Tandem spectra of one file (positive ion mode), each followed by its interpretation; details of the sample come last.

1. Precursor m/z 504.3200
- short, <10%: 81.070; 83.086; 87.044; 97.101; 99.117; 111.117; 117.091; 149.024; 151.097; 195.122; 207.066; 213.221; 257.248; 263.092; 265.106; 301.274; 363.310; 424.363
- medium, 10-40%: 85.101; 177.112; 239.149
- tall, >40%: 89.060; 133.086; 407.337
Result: [M+NH4]+ of C22H46O9S; probably C12-alkyl-5-ethoxy-sulfate, CCCCCCCCCCCCOCCOCCOCCOCCOCCOS(=O)(=O)O or a near isomer. Likely class: Organic sulfuric acids and derivatives. Estimated probability 0.74. Retention 8.9 min.
Fragment ions: 85.101: C6H13+; 89.060: C4H9O2+; 133.086: C6H13O3+; 151.097: C6H15O4+; 177.112: C8H17O4+; 239.149: C10H23O6+; 257.248: C16H33O2+; 407.337: C22H47O6+
Candidates for C22H46O9S [M+NH4]+, with the chance of each: C12-alkyl-5-ethoxy-sulfate, CCCCCCCCCCCCOCCOCCOCCOCCOCCOS(=O)(=O)O (0.74); other (0.26)

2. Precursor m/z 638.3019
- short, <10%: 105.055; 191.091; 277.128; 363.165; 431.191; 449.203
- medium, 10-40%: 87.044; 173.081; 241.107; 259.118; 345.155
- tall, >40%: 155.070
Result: Likely CC(O)CC(=O)OC(C)CC(=O)OC(C)CC(=O)OC(C)CC(=O)OC(C)CC(=O)OC(C)CC(=O)OC(C)CC(=O)O (C28H44O15, [M+NH4]+). Likely class: Carboxylic acids and derivatives. Estimated probability 0.75. Retention 8.9 min.
Fragment ions: 87.044: C4H7O2+; 105.055: C4H9O3+; 155.070: C8H11O3+; 173.081: C8H13O4+; 191.091: C8H15O5+; 241.107: C12H17O5+; 259.118: C12H19O6+; 277.128: C12H21O7+; 345.155: C16H25O8+; 363.165: C16H27O9+
Candidates for C28H44O15 [M+NH4]+, with the chance of each: CC(O)CC(=O)OC(C)CC(=O)OC(C)CC(=O)OC(C)CC(=O)OC(C)CC(=O)OC(C)CC(=O)OC(C)CC(=O)O (0.75); other (0.25)

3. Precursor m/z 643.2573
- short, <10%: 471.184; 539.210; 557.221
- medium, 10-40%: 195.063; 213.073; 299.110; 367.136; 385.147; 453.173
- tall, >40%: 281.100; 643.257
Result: Likely CC(O)CC(=O)OC(C)CC(=O)OC(C)CC(=O)OC(C)CC(=O)OC(C)CC(=O)OC(C)CC(=O)OC(C)CC(=O)O (C28H44O15, [M+Na]+). Likely class: Carboxylic acids and derivatives. Estimated probability 0.80. Retention 8.9 min.
Fragment ions: 195.063: C8H12NaO4+; 213.073: C8H14NaO5+; 281.100: C12H18NaO6+; 299.110: C12H20NaO7+; 367.136: C16H24NaO8+; 385.147: C16H26NaO9+; 453.173: C20H30NaO10+; 471.184: C20H32NaO11+; 539.210: C24H36NaO12+; 557.221: C24H38NaO13+; 643.257: C28H44NaO15+ (precursor)
Candidates for C28H44O15 [M+Na]+, with the chance of each: CC(O)CC(=O)OC(C)CC(=O)OC(C)CC(=O)OC(C)CC(=O)OC(C)CC(=O)OC(C)CC(=O)OC(C)CC(=O)O (0.80); other (0.20)

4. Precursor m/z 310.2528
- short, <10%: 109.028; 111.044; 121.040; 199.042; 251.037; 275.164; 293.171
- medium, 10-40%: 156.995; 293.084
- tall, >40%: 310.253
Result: By mass alone: 109.028 C6H5O2+. No confident formula. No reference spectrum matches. Retention 9.0 min.

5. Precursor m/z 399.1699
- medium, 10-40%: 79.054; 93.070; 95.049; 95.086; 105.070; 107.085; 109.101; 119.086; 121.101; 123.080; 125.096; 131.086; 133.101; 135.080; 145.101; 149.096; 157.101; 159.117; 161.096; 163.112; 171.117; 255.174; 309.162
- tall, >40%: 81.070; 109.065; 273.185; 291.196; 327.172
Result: By mass alone: 171.117 C13H15+, 163.112 C11H15O+, 159.117 C12H15+, 157.101 C12H13+, 149.096 C10H13O+, 145.101 C11H13+, 135.080 C9H11O+, 133.101 C10H13+, 131.086 C10H11+, 125.096 C8H13O+, 123.080 C8H11O+, 121.101 C9H13+, 119.086 C9H11+, 109.101 C8H13+, 109.065 C7H9O+, 107.085 C8H11+, 105.070 C8H9+, 95.086 C7H11+, 95.049 C6H7O+, 93.070 C7H9+, 81.070 C6H9+, 79.054 C6H7+. No confident formula. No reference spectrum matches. Retention 9.0 min.

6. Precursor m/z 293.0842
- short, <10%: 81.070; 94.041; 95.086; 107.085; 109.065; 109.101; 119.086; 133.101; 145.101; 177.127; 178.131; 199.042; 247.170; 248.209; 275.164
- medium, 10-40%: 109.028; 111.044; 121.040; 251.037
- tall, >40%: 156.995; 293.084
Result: [M+H]+ of C15H16O4S; best candidate, uncertain: 4-((4-Isopropoxyphenyl)sulfonyl)phenol, CC(C)Oc1ccc(S(=O)(=O)c2ccc(O)cc2)cc1. Likely class: Benzene and substituted derivatives. Estimated probability 0.53. Retention 9.0 min.
Fragment ions: 109.028: C6H5O2+; 111.044: C6H7O2+; 156.995: C6H5O3S+; 251.037: C12H11O4S+; 293.084: C15H17O4S+ (precursor)
Candidates for C15H16O4S [M+H]+, with the chance of each: 4-((4-Isopropoxyphenyl)sulfonyl)phenol, CC(C)Oc1ccc(S(=O)(=O)c2ccc(O)cc2)cc1 (0.53); other (0.47)

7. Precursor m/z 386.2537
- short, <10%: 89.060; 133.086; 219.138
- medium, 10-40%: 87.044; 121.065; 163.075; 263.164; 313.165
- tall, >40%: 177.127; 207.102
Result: Likely Cc1cc(CCC(=O)OCCOCCOCCO)cc(C(C)(C)C)c1O (C20H32O6, [M+NH4]+). Likely class: Benzene and substituted derivatives. Estimated probability 0.80. Retention 9.0 min.
Fragment ions: 87.044: C4H7O2+; 121.065: C8H9O+; 163.075: C10H11O2+; 177.127: C12H17O+; 207.102: C12H15O3+; 313.165: C16H25O6+
Candidates for C20H32O6 [M+NH4]+, with the chance of each: Cc1cc(CCC(=O)OCCOCCOCCO)cc(C(C)(C)C)c1O (0.80); other (0.20)

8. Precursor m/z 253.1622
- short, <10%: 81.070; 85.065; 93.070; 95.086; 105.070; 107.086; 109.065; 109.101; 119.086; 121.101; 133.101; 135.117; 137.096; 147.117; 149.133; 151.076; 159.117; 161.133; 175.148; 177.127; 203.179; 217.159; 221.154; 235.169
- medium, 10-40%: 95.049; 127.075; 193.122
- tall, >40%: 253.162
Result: By mass alone: 161.133 C12H17+, 149.133 C11H17+, 147.117 C11H15+, 137.096 C9H13O+, 135.117 C10H15+, 133.101 C10H13+, 121.101 C9H13+, 119.086 C9H11+, 109.101 C8H13+, 109.065 C7H9O+, 107.086 C8H11+, 105.070 C8H9+, 95.086 C7H11+, 95.049 C6H7O+, 93.070 C7H9+, 85.065 C5H9O+, 81.070 C6H9+. No confident formula. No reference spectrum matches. Retention 9.0 min.

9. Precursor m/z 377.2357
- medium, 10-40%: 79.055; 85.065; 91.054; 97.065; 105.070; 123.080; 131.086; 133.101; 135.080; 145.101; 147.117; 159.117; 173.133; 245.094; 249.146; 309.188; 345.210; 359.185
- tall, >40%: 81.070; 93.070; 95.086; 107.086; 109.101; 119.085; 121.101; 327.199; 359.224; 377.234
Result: Neutral losses: CH4O to 345.210. By mass alone: 173.133 C13H17+, 159.117 C12H15+, 147.117 C11H15+, 145.101 C11H13+, 135.080 C9H11O+, 133.101 C10H13+, 131.086 C10H11+, 123.080 C8H11O+, 121.101 C9H13+, 119.085 C9H11+, 109.101 C8H13+, 107.086 C8H11+, 105.070 C8H9+, 97.065 C6H9O+, 95.086 C7H11+, 93.070 C7H9+, 91.054 C7H7+, 85.065 C5H9O+, 81.070 C6H9+, 79.055 C6H7+. Often a marker: 91.054 (benzyl or tropylium); isomers are possible. No confident formula. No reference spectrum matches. Retention 9.0 min.

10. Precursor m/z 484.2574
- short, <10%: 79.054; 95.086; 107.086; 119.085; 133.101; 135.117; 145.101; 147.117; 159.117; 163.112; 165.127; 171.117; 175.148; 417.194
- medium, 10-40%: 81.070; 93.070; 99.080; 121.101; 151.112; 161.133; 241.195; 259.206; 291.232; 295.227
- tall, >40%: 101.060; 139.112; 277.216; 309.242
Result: Likely formula C21H38O9S ([M+NH4]+, ion C21H42NO9S+). Estimated probability 0.79. Retention 9.0 min.
Fragment ions: 79.054: C6H7+; 81.070: C6H9+; 93.070: C7H9+; 95.086: C7H11+; 99.080: C6H11O+; 101.060: C5H9O2+; 107.086: C8H11+; 119.085: C9H11+; 121.101: C9H13+; 133.101: C10H13+; 135.117: C10H15+; 139.112: C9H15O+; 145.101: C11H13+; 147.117: C11H15+; 151.112: C10H15O+; 159.117: C12H15+; 161.133: C12H17+; 163.112: C11H15O+; 165.127: C11H17O+; 171.117: C13H15+; 175.148: C13H19+; 241.195: C18H25+; 259.206: C18H27O+; 277.216: C18H29O2+; 291.232: C19H31O2+; 295.227: C18H31O3+; 309.242: C19H33O3+; 417.194: C20H33O7S+

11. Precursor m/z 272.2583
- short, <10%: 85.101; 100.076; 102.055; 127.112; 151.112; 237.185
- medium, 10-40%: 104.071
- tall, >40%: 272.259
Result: [M+H]+ of C16H33NO2; probably 2-(Dodecyldimethylammonio)acetate, CCCCCCCCCCCC[N+](C)(C)CC(=O)[O-] or a near isomer. Likely class: Carboxylic acids and derivatives. Estimated probability 0.78. Retention 9.1 min.
Fragment ions: 85.101: C6H13+; 100.076: C5H10NO+; 104.071: C4H10NO2+; 272.259: C16H34NO2+ (precursor)
Candidates for C16H33NO2 [M+H]+, with the chance of each: 2-(Dodecyldimethylammonio)acetate, CCCCCCCCCCCC[N+](C)(C)CC(=O)[O-] (0.78); other (0.22)

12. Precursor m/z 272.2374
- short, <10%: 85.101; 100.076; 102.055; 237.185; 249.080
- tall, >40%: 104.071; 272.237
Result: By mass alone: 85.101 C6H13+. No confident formula. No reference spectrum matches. Retention 9.1 min.

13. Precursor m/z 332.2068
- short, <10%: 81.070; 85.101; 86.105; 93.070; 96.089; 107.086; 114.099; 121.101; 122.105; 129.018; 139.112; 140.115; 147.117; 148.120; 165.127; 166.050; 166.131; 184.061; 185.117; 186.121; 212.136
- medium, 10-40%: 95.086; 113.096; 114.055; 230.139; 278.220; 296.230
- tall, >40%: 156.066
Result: Likely formula C16H29NO6 ([M+H]+, ion C16H30NO6+). Estimated probability 0.87. Retention 9.2 min.
Fragment ions: 81.070: C6H9+; 85.101: C6H13+; 93.070: C7H9+; 95.086: C7H11+; 113.096: C7H13O+; 114.055: C5H8NO2+; 121.101: C9H13+; 129.018: C5H5O4+; 139.112: C9H15O+; 156.066: C7H10NO3+; 165.127: C11H17O+; 185.117: C10H17O3+; 230.139: C11H20NO4+

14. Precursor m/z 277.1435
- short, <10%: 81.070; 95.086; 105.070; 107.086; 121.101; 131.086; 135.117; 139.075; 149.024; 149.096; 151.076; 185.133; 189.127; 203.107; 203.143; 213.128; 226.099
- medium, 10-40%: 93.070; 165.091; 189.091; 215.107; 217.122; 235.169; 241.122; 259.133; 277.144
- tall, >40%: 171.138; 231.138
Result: Composition C16H21O4+; not identified further. Estimated probability 1.00. Retention 9.2 min.
Fragment ions: 81.070: C6H9+; 93.070: C7H9+; 95.086: C7H11+; 105.070: C8H9+; 107.086: C8H11+; 121.101: C9H13+; 131.086: C10H11+; 135.117: C10H15+; 139.075: C8H11O2+; 149.024: C8H5O3+; 149.096: C10H13O+; 151.076: C9H11O2+; 165.091: C10H13O2+; 185.133: C14H17+; 189.091: C12H13O2+; 189.127: C13H17O+; 203.107: C13H15O2+; 203.143: C14H19O+; 213.128: C15H17O+; 215.107: C14H15O2+; 217.122: C14H17O2+; 231.138: C15H19O2+; 241.122: C16H17O2+; 259.133: C16H19O3+; 277.144: C16H21O4+ (precursor)

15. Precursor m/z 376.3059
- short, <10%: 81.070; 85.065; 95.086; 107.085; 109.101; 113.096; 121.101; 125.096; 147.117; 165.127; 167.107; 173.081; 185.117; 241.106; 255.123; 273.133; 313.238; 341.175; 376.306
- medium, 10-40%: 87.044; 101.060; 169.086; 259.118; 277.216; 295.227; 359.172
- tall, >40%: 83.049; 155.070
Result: Tentative composition C20H42NO5+. Estimated probability 0.52. Retention 9.2 min.
Fragment ions: 81.070: C6H9+; 83.049: C5H7O+; 85.065: C5H9O+; 87.044: C4H7O2+; 95.086: C7H11+; 101.060: C5H9O2+; 107.085: C8H11+; 109.101: C8H13+; 113.096: C7H13O+; 121.101: C9H13+; 147.117: C11H15+; 155.070: C8H11O3+; 165.127: C11H17O+; 167.107: C10H15O2+; 169.086: C9H13O3+; 173.081: C8H13O4+; 185.117: C10H17O3+; 277.216: C18H29O2+; 295.227: C18H31O3+; 313.238: C18H33O4+; 376.306: C20H42NO5+ (precursor)

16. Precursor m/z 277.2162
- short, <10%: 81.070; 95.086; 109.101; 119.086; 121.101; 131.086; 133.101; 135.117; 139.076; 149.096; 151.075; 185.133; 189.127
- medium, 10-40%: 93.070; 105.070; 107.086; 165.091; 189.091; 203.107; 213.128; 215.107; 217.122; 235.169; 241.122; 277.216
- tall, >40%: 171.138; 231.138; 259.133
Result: Composition C18H29O2+; not identified further. Retention 9.2 min.

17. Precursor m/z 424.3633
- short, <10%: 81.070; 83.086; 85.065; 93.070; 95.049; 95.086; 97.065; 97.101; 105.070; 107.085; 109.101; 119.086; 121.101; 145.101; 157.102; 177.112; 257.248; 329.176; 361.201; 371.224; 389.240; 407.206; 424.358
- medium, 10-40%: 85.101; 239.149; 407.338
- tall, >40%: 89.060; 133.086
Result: [M+NH4]+ of C22H46O6; probably Laureth-5, CCCCCCCCCCCCOCCOCCOCCOCCOCCO or a near isomer. Likely class: Organooxygen compounds. Estimated probability 0.78. Retention 9.2 min.
Fragment ions: 81.070: C6H9+; 83.086: C6H11+; 85.065: C5H9O+; 85.101: C6H13+; 93.070: C7H9+; 95.049: C6H7O+; 95.086: C7H11+; 97.065: C6H9O+; 97.101: C7H13+; 105.070: C8H9+; 107.085: C8H11+; 109.101: C8H13+; 119.086: C9H11+; 121.101: C9H13+; 145.101: C11H13+; 157.102: C12H13+; 239.149: C10H23O6+; 407.338: C22H47O6+; 424.358: C22H50NO6+ (precursor)
Candidates for C22H46O6 [M+NH4]+, with the chance of each: Laureth-5, CCCCCCCCCCCCOCCOCCOCCOCCOCCO (0.78); other (0.22)

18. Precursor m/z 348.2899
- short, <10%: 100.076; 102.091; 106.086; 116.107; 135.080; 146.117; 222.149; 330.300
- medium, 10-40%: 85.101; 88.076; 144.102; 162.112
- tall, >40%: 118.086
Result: Composition C22H38NO2+; not identified further. Likely class: Benzene and substituted derivatives. This scan alone may not settle the call. Estimated probability 0.98. Retention 9.3 min.
Fragment ions: 85.101: C6H13+; 88.076: C4H10NO+; 100.076: C5H10NO+; 102.091: C5H12NO+; 118.086: C5H12NO2+; 144.102: C7H14NO2+; 222.149: C13H20NO2+

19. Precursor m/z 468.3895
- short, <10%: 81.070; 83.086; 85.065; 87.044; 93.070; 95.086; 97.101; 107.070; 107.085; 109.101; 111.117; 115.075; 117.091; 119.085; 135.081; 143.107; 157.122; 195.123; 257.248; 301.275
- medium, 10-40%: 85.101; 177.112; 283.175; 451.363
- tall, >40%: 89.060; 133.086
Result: Likely formula C24H50O7 ([M+NH4]+, ion C24H54NO7+). Estimated probability 0.80. Retention 9.3 min.
Fragment ions: 85.101: C6H13+; 97.101: C7H13+; 257.248: C16H33O2+; 283.175: C12H27O7+; 451.363: C24H51O7+
Candidates for C24H50O7 [M+NH4]+, with the chance of each: Hexaethylene glycol monododecyl ether, CCCCCCCCCCCCOCCOCCOCCOCCOCCOCCO (0.38); CCCCCCCCCCC(C)OCCOCCOCCOCCOCCOCCO (in silico) (0.05); other (0.57)

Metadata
Source given for the study: environmental samples
Mass spectrometer: Q Exactive
Study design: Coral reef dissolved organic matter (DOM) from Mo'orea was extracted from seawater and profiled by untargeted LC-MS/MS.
Setting: coral reef, Mo'orea
Material: seawater DOM (PPL extract)
Method: Q Exactive LC-MS/MS, PPL extract
Dataset: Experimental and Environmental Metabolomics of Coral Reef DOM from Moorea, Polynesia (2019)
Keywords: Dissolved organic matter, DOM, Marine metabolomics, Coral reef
